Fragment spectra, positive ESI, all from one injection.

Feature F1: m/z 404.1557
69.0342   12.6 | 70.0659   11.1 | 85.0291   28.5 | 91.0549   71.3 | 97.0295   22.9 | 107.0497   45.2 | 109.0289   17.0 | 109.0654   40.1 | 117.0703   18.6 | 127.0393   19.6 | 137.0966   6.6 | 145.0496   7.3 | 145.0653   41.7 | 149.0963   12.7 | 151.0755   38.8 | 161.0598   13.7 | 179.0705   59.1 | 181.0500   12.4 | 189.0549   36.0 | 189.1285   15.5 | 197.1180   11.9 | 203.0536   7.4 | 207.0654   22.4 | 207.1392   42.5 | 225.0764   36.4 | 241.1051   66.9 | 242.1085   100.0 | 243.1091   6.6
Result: Small ions: 145.0653 C10H9O+, 137.0966 C9H13O+, 127.0393 C6H7O3+, 117.0703 C9H9+, 109.0654 C7H9O+, 109.0289 C6H5O2+, 107.0497 C7H7O+, 91.0549 C7H7+, 85.0291 C4H5O2+, 70.0659 C4H8N+, 69.0342 C4H5O+. Commonly read as 91.0549 (benzyl or tropylium), though other structures fit. No formula scored well. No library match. It comes off at 8.1 min.

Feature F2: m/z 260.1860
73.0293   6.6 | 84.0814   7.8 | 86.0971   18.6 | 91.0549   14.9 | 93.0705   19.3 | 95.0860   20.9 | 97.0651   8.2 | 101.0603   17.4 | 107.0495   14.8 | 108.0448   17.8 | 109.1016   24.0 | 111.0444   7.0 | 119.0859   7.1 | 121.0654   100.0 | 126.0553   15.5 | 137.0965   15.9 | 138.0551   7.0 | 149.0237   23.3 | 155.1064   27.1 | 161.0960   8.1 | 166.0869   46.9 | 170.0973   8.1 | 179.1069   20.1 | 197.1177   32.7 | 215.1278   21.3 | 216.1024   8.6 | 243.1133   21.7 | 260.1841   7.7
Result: Ion formula probably C13H26NO4+. This spectrum alone may not be enough to confirm it. Confidence 0.60. It comes off at 8.1 min.
Fragment ions: 73.0293 = C3H5O2+; 91.0549 = C7H7+; 93.0705 = C7H9+; 95.0860 = C7H11+; 97.0651 = C6H9O+; 101.0603 = C5H9O2+; 107.0495 = C7H7O+; 109.1016 = C8H13+; 111.0444 = C6H7O2+; 119.0859 = C9H11+; 121.0654 = C8H9O+; 137.0965 = C9H13O+; 179.1069 = C11H15O2+ (C2H11NO2 lost); 197.1177 = C11H17O3+ (C2H9NO lost); 260.1841 = C13H26NO4+ (precursor)

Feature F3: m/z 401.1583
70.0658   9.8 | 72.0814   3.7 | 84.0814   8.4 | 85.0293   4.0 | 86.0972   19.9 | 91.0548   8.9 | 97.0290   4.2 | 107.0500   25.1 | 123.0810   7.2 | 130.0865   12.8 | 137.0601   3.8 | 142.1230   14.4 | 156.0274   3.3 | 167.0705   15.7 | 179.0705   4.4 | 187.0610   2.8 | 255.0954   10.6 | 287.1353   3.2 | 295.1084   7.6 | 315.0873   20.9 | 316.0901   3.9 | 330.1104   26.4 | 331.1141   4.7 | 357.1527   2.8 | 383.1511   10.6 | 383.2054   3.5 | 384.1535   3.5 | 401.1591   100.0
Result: Small ions: 142.1230 C8H16NO+, 123.0810 C8H11O+, 107.0500 C7H7O+, 97.0290 C5H5O2+, 91.0548 C7H7+, 86.0972 C5H12N+, 85.0293 C4H5O2+, 84.0814 C5H10N+, 72.0814 C4H10N+, 70.0658 C4H8N+. Commonly read as 91.0548 (benzyl or tropylium), 86.0972 (leucine or isoleucine immonium), 84.0814 (lysine or pipecolate immonium), though other structures fit. No formula scored well. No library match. It comes off at 8.1 min.

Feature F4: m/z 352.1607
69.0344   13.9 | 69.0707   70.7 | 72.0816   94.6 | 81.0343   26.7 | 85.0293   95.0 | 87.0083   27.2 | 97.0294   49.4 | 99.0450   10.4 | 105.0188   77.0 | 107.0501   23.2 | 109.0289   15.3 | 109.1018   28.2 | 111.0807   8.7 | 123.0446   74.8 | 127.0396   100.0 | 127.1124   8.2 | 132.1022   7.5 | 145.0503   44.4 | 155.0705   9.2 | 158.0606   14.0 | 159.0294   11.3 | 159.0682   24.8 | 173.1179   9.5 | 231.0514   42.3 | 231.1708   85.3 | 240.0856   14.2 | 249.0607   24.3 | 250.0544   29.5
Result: C14H26NO9+; most likely C14H25NO9 as [M+H]+. No structure assigned. Confidence 0.74. It comes off at 8.1 min.
Chance of each structure for C14H25NO9 [M+H]+: 0.14 COC1OC(COC(=O)CNC(=O)OC(C)(C)C)C(O)C(O)C1O; 0.86 none of these
Fragment ions: 69.0344 = C4H5O+; 69.0707 = C5H9+; 72.0816 = C4H10N+; 81.0343 = C5H5O+; 85.0293 = C4H5O2+; 87.0083 = C3H3O3+; 97.0294 = C5H5O2+; 99.0450 = C5H7O2+; 105.0188 = C3H5O4+; 107.0501 = C7H7O+; 109.0289 = C6H5O2+; 109.1018 = C8H13+; 111.0807 = C7H11O+; 123.0446 = C7H7O2+; 127.0396 = C6H7O3+; 127.1124 = C8H15O+; 132.1022 = C6H14NO2+; 145.0503 = C6H9O4+; 155.0705 = C8H11O3+; 158.0606 = C10H8NO+; 159.0294 = C6H7O5+; 159.0682 = C10H9NO+•; 173.1179 = C9H17O3+

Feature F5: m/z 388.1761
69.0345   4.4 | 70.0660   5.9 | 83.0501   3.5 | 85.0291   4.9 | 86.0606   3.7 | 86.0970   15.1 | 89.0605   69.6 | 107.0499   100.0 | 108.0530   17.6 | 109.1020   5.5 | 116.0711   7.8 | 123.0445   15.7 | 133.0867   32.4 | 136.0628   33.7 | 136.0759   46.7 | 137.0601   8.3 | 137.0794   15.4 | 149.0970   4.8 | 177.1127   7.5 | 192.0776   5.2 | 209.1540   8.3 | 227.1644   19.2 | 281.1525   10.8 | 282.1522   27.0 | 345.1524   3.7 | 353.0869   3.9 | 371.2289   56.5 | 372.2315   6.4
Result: Small ions: 136.0628 C5H6N5+, 133.0867 C6H13O3+, 123.0445 C7H7O2+, 116.0711 C5H10NO2+, 109.1020 C8H13+, 107.0499 C7H7O+, 89.0605 C4H9O2+, 86.0970 C5H12N+, 70.0660 C4H8N+. Commonly read as 136.0628 (protonated adenine), 133.0867 (polyethylene glycol unit), 89.0605 (polyethylene glycol unit), though other structures fit. No formula scored well. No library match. It comes off at 8.1 min.

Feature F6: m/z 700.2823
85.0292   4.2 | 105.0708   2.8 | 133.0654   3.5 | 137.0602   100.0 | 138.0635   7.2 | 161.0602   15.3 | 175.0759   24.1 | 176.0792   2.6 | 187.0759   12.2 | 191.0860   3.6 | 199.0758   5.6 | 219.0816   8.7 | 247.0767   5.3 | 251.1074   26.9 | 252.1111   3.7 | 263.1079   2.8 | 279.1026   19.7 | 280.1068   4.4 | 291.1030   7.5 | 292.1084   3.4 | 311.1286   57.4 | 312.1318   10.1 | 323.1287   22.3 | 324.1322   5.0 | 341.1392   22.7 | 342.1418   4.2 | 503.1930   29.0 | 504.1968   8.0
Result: Tentatively COc1cc(C2Oc3c(OC)cc(C=CCOC4OC(CO)C(O)C(O)C4O)cc3C2CO)ccc1OC1OC(CO)C(O)C(O)C1O or a related isomer (C32H42O16, [M+NH4]+). Confidence 0.52. It comes off at 8.1 min.
Fragment ions: 85.0292 = C4H5O2+; 137.0602 = C8H9O2+; 161.0602 = C10H9O2+; 175.0759 = C11H11O2+; 187.0759 = C12H11O2+; 199.0758 = C13H11O2+; 219.0816 = C16H11O+; 247.0767 = C17H11O2+; 251.1074 = C17H15O2+; 279.1026 = C18H15O3+; 291.1030 = C19H15O3+; 311.1286 = C19H19O4+; 323.1287 = C20H19O4+; 503.1930 = C26H31O10+

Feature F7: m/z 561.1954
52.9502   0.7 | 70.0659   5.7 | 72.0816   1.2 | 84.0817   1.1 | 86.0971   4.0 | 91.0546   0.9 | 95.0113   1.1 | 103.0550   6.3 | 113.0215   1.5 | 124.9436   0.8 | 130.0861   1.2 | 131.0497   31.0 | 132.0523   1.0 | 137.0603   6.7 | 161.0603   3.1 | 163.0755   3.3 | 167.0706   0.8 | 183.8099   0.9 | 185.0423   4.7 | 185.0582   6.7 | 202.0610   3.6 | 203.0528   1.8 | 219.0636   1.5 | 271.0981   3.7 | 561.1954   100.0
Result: Small ions: 103.0550 C8H7+, 86.0971 C5H12N+, 70.0659 C4H8N+. Commonly read as 70.0659 (proline immonium), though other structures fit. No formula scored well. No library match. It comes off at 8.1 min.

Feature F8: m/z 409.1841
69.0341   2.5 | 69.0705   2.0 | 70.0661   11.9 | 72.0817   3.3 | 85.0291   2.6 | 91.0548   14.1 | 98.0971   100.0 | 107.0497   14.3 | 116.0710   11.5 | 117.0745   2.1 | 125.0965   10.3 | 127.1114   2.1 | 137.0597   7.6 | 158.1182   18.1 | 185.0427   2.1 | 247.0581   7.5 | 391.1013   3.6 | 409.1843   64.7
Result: Small ions: 158.1182 C8H16NO2+, 125.0965 C8H13O+, 116.0710 C5H10NO2+, 107.0497 C7H7O+, 98.0971 C6H12N+, 91.0548 C7H7+. No formula scored well. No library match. It comes off at 8.1 min.

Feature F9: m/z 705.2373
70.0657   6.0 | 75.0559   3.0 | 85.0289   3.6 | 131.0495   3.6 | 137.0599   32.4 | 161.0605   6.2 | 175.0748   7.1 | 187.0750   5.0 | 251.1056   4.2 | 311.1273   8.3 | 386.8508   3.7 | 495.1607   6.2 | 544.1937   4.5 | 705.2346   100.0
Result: Small ions: 131.0495 C9H7O+, 85.0289 C4H5O2+, 75.0559 C2H7N2O+, 70.0657 C4H8N+. Commonly read as 70.0657 (proline immonium), though other structures fit. No formula scored well. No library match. It comes off at 8.1 min.

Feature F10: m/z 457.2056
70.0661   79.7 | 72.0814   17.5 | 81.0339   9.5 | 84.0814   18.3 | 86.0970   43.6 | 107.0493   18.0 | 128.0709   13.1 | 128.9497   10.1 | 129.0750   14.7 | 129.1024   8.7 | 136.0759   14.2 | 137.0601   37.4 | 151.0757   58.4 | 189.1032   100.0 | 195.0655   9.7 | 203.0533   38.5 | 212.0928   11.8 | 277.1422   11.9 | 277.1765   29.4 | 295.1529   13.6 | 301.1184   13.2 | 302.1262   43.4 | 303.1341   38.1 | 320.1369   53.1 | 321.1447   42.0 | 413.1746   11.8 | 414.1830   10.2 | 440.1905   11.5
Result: Precursor loses C6H10O5 to 295.1529, C6H12O6 to 277.1422. Small ions: 128.0709 C6H10NO2+, 107.0493 C7H7O+, 86.0970 C5H12N+, 84.0814 C5H10N+, 81.0339 C5H5O+, 72.0814 C4H10N+. Commonly read as 86.0970 (leucine or isoleucine immonium), 84.0814 (lysine or pipecolate immonium), though other structures fit. No formula scored well. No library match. It comes off at 8.1 min.

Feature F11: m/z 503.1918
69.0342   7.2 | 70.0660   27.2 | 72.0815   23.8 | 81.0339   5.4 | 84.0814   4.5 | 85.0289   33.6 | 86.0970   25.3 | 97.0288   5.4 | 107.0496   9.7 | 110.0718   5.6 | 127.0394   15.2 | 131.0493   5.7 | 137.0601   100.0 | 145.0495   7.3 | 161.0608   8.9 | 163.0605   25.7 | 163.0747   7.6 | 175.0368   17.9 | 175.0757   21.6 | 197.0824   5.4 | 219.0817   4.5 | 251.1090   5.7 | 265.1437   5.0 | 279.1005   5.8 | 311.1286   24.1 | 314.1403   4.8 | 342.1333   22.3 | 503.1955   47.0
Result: Small ions: 127.0394 C6H7O3+, 110.0718 C5H8N3+, 107.0496 C7H7O+, 97.0288 C5H5O2+, 86.0970 C5H12N+, 85.0289 C4H5O2+, 81.0339 C5H5O+, 72.0815 C4H10N+, 69.0342 C4H5O+. Commonly read as 86.0970 (leucine or isoleucine immonium), though other structures fit. No formula scored well. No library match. It comes off at 8.1 min.

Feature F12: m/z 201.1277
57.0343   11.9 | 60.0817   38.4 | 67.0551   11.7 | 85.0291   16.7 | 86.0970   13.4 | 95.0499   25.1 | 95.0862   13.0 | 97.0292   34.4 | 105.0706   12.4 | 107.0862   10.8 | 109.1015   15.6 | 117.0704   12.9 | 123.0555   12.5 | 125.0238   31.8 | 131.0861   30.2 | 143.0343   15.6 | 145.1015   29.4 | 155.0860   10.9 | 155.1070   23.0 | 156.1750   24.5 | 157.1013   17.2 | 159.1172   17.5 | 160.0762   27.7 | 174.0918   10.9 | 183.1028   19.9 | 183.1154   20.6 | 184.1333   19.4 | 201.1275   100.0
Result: Precursor loses C2H2O to 159.1172, C2H6O to 155.0860. Small ions: 159.1172 C12H15+, 155.0860 C12H11+, 145.1015 C11H13+, 131.0861 C10H11+, 117.0704 C9H9+, 109.1015 C8H13+, 107.0862 C8H11+, 105.0706 C8H9+, 95.0862 C7H11+, 95.0499 C6H7O+, 67.0551 C5H7+, 57.0343 C3H5O+. No formula scored well. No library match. It comes off at 8.1 min.

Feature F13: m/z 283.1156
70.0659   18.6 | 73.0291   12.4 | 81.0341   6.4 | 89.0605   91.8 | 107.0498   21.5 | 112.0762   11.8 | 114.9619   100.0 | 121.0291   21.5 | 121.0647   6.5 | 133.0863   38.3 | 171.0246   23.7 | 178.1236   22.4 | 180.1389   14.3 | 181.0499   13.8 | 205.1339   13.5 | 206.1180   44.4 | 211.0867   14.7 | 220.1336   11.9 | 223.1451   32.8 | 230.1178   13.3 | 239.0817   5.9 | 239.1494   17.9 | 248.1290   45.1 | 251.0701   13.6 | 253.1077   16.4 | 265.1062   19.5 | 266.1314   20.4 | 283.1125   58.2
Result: Precursor loses H2O to 265.1062. Small ions: 133.0863 C6H13O3+, 112.0762 C6H10NO+, 107.0498 C7H7O+, 89.0605 C4H9O2+, 81.0341 C5H5O+, 73.0291 C3H5O2+, 70.0659 C4H8N+. Commonly read as 133.0863 (polyethylene glycol unit), 89.0605 (polyethylene glycol unit), 70.0659 (proline immonium), though other structures fit. No formula scored well. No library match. It comes off at 8.1 min.

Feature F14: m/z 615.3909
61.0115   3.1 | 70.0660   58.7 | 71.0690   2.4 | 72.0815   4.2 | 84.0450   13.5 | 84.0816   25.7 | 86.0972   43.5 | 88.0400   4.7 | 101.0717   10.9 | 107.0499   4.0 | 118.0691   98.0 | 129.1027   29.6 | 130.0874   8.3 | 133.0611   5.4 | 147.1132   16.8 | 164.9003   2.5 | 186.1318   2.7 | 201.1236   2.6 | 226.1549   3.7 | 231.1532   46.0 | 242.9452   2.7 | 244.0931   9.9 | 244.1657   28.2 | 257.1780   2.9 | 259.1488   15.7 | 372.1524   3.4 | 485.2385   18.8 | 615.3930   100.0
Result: Small ions: 147.1132 C6H15N2O2+, 130.0874 C6H12NO2+, 129.1027 C6H13N2O+, 101.0717 C4H9N2O+, 86.0972 C5H12N+, 84.0816 C5H10N+, 84.0450 C4H6NO+, 70.0660 C4H8N+. Commonly read as 86.0972 (leucine or isoleucine immonium), 84.0816 (lysine or pipecolate immonium), 70.0660 (proline immonium), though other structures fit. No formula scored well. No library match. It comes off at 8.1 min.

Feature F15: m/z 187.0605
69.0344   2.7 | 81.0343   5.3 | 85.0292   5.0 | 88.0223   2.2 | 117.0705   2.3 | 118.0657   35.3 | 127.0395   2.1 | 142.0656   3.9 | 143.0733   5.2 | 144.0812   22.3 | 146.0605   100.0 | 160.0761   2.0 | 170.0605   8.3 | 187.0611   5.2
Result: Composition C8H11O5+; not identified further. This scan alone may not settle the call. Some main peaks are unassigned, so the spectrum may be mixed. It comes off at 8.1 min.

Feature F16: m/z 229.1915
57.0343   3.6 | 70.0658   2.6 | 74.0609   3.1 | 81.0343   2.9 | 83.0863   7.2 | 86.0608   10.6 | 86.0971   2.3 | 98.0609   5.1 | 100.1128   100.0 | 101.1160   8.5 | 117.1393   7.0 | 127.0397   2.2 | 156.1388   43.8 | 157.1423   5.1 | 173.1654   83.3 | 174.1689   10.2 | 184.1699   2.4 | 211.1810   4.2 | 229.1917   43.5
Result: Likely N-[6-(propanoylamino)hexyl]propanamide, CCC(=O)NCCCCCCNC(=O)CC (C12H24N2O2, [M+H]+). Likely class: Carboxylic acids and derivatives. Confidence 0.72. It comes off at 8.1 min.
Chance of each structure for C12H24N2O2 [M+H]+: 0.72 N-[6-(propanoylamino)hexyl]propanamide, CCC(=O)NCCCCCCNC(=O)CC; 0.28 none of these
Fragment ions: 83.0863 = C6H11+; 86.0608 = C4H8NO+ from *CNC(=O)CC; 98.0609 = C5H8NO+; 100.1128 = C6H14N+; 117.1393 = C6H17N2+; 156.1388 = C9H18NO+ from *CCCCCCNC(=O)CC; 173.1654 = C9H21N2O+ from *NCCCCCCNC(=O)CC; 211.1810 = C12H23N2O+ (H2O lost); 229.1917 = C12H25N2O2+ (precursor)

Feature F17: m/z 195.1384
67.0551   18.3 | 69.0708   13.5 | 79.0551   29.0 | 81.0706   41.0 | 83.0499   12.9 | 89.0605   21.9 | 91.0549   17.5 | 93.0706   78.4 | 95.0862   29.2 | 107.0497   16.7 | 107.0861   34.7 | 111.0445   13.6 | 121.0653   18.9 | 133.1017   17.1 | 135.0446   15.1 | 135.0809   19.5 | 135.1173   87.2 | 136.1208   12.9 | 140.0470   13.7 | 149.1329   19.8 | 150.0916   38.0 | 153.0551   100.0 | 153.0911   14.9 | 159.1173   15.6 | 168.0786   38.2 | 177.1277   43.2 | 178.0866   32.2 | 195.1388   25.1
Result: C12H19O2+; most likely C12H18O2 as [M+H]+. No structure assigned. Confidence 0.84. It comes off at 8.1 min.
Fragment ions: 67.0551 = C5H7+; 69.0708 = C5H9+; 79.0551 = C6H7+; 81.0706 = C6H9+; 83.0499 = C5H7O+; 91.0549 = C7H7+; 93.0706 = C7H9+; 95.0862 = C7H11+; 107.0497 = C7H7O+ (C5H12O lost); 107.0861 = C8H11+ (C4H8O2 lost); 111.0445 = C6H7O2+ (C6H12 lost); 121.0653 = C8H9O+ (C4H10O lost); 133.1017 = C10H13+ (C2H6O2 lost); 135.0809 = C9H11O+ (C3H8O lost); 135.1173 = C10H15+ (C2H4O2 lost); 149.1329 = C11H17+ (CH2O2 lost); 153.0911 = C9H13O2+ (C3H6 lost); 159.1173 = C12H15+ (2 H2O lost); 177.1277 = C12H17O+ (H2O lost); 195.1388 = C12H19O2+ (precursor)

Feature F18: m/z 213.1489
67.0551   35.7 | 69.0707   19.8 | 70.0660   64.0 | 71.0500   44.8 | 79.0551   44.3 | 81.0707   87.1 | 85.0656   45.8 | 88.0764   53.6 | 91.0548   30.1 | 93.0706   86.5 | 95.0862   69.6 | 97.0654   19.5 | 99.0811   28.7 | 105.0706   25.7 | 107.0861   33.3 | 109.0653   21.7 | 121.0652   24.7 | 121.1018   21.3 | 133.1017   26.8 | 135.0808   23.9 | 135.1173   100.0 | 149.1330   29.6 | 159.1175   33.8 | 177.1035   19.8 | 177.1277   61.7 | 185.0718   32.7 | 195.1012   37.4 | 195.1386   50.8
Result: Precursor loses H2O to 195.1386, 2 H2O to 177.1277, 3 H2O to 159.1175, CH2O2 + H2O to 149.1330. Small ions: 149.1330 C11H17+, 135.1173 C10H15+, 121.1018 C9H13+, 109.0653 C7H9O+, 107.0861 C8H11+, 99.0811 C6H11O+, 97.0654 C6H9O+, 95.0862 C7H11+, 93.0706 C7H9+, 85.0656 C5H9O+, 81.0707 C6H9+, 79.0551 C6H7+, 71.0500 C4H7O+, 69.0707 C5H9+, 67.0551 C5H7+. No formula scored well. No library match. It comes off at 8.1 min.

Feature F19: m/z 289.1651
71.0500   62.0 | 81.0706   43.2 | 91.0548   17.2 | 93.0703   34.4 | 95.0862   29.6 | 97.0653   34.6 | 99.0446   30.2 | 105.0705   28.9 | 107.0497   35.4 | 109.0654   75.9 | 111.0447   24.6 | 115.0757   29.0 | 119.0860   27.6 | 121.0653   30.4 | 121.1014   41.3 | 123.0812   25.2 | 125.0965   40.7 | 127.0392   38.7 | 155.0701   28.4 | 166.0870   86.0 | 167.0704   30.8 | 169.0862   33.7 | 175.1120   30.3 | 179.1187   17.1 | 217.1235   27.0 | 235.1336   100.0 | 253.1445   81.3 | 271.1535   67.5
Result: Ion formula probably C14H25O6+. Confidence 0.88. It comes off at 8.1 min.
Fragment ions: 71.0500 = C4H7O+; 81.0706 = C6H9+; 91.0548 = C7H7+; 93.0703 = C7H9+; 95.0862 = C7H11+; 97.0653 = C6H9O+; 99.0446 = C5H7O2+; 105.0705 = C8H9+; 107.0497 = C7H7O+; 109.0654 = C7H9O+; 111.0447 = C6H7O2+; 115.0757 = C6H11O2+; 119.0860 = C9H11+; 121.0653 = C8H9O+; 121.1014 = C9H13+; 123.0812 = C8H11O+; 125.0965 = C8H13O+; 127.0392 = C6H7O3+; 169.0862 = C9H13O3+; 175.1120 = C12H15O+; 217.1235 = C14H17O2+ (H8O4 lost); 235.1336 = C14H19O3+ (3 H2O lost); 253.1445 = C14H21O4+ (2 H2O lost)

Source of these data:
Source: Cyrtopodium glutiniferum
MS platform: Q Exactive Plus
Preparation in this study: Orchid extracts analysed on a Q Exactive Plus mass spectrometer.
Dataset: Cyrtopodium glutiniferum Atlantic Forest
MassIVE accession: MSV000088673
